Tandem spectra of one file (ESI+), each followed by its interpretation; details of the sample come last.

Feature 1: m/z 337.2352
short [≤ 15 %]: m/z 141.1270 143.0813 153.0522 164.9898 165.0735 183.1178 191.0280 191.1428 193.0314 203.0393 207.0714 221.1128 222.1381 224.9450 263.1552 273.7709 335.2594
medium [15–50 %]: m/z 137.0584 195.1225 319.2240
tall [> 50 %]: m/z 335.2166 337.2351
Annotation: Losses from the precursor: H2O to 319.2240. It comes off at 412 s.

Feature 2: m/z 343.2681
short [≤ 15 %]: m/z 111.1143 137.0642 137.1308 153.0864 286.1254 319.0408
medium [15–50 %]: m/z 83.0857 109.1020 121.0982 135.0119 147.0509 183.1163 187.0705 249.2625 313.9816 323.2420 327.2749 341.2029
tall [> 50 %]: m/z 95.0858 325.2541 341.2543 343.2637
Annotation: Low-mass fragments fit 109.1020 C8H13+, 95.0858 C7H11+, 83.0857 C6H11+. It comes off at 418 s.

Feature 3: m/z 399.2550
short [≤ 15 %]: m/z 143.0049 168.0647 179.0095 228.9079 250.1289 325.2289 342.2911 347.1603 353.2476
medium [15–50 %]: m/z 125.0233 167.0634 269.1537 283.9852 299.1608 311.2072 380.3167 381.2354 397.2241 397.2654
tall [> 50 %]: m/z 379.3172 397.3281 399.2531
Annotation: Losses from the precursor: CH2O2 to 353.2476. It comes off at 422 s.

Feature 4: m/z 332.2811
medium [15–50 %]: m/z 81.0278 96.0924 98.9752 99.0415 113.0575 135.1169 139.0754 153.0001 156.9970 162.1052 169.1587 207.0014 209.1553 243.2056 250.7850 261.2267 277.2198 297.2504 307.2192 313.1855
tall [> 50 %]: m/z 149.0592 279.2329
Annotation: Not annotated. It comes off at 422 s.

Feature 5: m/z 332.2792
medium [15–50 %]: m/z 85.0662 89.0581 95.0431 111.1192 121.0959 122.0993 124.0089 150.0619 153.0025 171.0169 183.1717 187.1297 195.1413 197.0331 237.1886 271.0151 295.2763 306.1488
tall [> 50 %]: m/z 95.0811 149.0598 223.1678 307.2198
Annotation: Best ion formula, uncertain: C18H38NO4+. Another ion of the same compound would help confirm this. Some main peaks are unassigned, so the spectrum may be mixed. It comes off at 418 s.

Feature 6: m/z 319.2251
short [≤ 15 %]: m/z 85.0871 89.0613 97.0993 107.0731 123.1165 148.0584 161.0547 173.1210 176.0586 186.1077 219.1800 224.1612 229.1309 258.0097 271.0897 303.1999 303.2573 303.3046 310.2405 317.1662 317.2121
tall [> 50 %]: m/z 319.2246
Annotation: The ion is C18H32NaO3+. Another ion of the same compound would help confirm this. It comes off at 419 s.

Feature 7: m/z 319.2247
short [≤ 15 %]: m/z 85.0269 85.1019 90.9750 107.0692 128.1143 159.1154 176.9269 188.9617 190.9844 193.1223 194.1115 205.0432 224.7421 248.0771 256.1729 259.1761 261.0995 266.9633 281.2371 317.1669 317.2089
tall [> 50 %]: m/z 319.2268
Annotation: The ion is C18H32NaO3+. Another ion of the same compound would help confirm this. It comes off at 416 s.

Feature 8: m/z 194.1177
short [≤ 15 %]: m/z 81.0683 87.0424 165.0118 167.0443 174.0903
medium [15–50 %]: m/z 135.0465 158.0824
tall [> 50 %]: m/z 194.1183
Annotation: Best ion formula, uncertain: C11H16NO2+. This scan alone may not settle the call. It comes off at 418 s.

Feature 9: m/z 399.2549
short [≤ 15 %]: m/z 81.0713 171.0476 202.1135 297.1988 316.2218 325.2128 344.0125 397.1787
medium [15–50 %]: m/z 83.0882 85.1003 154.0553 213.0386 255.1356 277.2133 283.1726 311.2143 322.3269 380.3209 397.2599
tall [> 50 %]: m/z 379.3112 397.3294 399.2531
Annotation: Low-mass fragments fit 85.1003 C6H13+. It comes off at 420 s.

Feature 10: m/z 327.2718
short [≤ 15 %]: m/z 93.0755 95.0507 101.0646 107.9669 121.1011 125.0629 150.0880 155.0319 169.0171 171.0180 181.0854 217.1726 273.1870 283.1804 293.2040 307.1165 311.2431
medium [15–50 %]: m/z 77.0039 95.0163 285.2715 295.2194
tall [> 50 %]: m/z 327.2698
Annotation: Low-mass fragments fit 121.1011 C9H13+. It comes off at 421 s.

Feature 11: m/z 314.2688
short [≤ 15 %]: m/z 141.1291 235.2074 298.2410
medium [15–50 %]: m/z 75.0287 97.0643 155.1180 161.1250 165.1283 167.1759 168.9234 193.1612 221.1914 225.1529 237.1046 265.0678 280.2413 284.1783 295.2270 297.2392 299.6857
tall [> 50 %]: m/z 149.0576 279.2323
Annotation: Losses from the precursor: H2O + NH3 to 279.2323. Best ion formula, uncertain: C18H36NO3+. Some main peaks are unassigned, so the spectrum may be mixed. It comes off at 417 s.

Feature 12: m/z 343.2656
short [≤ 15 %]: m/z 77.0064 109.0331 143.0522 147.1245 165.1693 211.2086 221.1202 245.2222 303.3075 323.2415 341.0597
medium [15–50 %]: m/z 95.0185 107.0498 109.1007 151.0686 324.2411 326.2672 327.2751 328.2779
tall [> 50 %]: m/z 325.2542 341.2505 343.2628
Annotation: Losses from the precursor: H2O to 325.2542. Best ion formula, uncertain: C23H35O2+. This scan alone may not settle the call. Some main peaks are unassigned, so the spectrum may be mixed. It comes off at 411 s.

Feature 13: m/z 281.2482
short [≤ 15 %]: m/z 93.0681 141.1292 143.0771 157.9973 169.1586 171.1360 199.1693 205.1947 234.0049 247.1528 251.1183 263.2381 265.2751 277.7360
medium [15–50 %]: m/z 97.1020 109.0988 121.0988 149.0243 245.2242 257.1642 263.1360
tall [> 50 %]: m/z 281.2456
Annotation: Losses from the precursor: H2O to 263.2381. Best ion formula, uncertain: C18H33O2+. Some main peaks are unassigned, so the spectrum may be mixed. It comes off at 418 s.

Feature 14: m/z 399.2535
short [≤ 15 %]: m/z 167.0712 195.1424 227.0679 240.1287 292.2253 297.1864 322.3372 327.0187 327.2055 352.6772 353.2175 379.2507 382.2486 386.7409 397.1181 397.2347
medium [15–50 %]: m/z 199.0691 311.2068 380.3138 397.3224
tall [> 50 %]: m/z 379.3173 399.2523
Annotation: Assigned ions: 297.1864 C20H25O2+, 167.0712 C9H11O3+. Best ion formula, uncertain: C25H35O4+. Some main peaks are unassigned, so the spectrum may be mixed. It comes off at 419 s.

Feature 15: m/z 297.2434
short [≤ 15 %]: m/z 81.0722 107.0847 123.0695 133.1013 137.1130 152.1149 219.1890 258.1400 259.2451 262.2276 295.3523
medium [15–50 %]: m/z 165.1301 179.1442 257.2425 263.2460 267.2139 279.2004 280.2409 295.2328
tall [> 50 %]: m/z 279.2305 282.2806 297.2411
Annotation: Assigned ions: 279.2305 C18H31O2+, 179.1442 C12H19O+, 133.1013 C10H13+, 107.0847 C8H11+. The ion is C18H33O3+. Some main peaks are unassigned, so the spectrum may be mixed. It comes off at 416 s.

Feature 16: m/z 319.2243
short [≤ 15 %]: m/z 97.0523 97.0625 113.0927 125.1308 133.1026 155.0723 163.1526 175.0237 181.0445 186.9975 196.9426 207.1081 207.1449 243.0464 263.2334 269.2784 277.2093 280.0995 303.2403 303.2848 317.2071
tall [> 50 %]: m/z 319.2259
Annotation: Best ion formula, uncertain: C18H32NaO3+. Another ion of the same compound would help confirm this. It comes off at 420 s.

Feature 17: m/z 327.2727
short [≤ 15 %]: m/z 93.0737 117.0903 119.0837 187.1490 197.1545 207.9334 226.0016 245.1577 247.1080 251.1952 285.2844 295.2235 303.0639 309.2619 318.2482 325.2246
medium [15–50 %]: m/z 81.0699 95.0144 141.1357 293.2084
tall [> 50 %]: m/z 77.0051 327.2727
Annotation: Losses from the precursor: H2O to 309.2619. Low-mass fragments fit 81.0699 C6H9+. It comes off at 413 s.

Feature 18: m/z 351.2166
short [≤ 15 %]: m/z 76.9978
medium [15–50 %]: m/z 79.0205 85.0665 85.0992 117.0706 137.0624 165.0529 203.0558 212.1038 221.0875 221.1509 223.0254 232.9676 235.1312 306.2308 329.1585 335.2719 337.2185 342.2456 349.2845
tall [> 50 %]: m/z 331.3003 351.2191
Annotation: Best ion formula, uncertain: C20H31O5+. This spectrum alone may not be enough to confirm it. Some main peaks are unassigned, so the spectrum may be mixed. It comes off at 429 s.

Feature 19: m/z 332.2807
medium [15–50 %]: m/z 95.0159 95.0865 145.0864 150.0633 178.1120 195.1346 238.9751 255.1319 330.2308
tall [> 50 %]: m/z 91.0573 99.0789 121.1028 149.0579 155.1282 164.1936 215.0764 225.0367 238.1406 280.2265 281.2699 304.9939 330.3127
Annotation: Best ion formula, uncertain: C18H38NO4+. Another ion of the same compound would help confirm this. Some main peaks are unassigned, so the spectrum may be mixed. It comes off at 417 s.

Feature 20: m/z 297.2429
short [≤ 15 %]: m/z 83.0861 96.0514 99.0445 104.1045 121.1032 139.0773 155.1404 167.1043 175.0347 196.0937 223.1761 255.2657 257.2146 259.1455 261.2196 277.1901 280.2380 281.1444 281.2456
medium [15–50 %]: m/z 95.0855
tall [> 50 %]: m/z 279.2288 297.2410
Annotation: Best ion formula, uncertain: C18H33O3+. It comes off at 426 s.

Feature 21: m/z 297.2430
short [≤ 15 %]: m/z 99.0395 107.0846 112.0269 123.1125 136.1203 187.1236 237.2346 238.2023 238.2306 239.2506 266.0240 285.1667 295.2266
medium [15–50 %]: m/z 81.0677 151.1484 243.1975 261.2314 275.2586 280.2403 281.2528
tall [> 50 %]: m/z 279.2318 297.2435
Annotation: Losses from the precursor: H2O to 279.2318. Assigned ions: 279.2318 C18H31O2+, 243.1975 C14H27O3+, 151.1484 C11H19+, 107.0846 C8H11+. The ion is C18H33O3+. It comes off at 428 s.

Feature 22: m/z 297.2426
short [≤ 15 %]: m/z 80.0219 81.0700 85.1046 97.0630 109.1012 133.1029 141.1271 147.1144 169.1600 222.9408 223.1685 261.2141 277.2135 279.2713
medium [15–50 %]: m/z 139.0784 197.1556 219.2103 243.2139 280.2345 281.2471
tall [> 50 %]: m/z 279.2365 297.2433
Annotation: Best ion formula, uncertain: C18H33O3+. Some main peaks are unassigned, so the spectrum may be mixed. It comes off at 427 s.

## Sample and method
Acquired on: maXis
Run type: blank
Data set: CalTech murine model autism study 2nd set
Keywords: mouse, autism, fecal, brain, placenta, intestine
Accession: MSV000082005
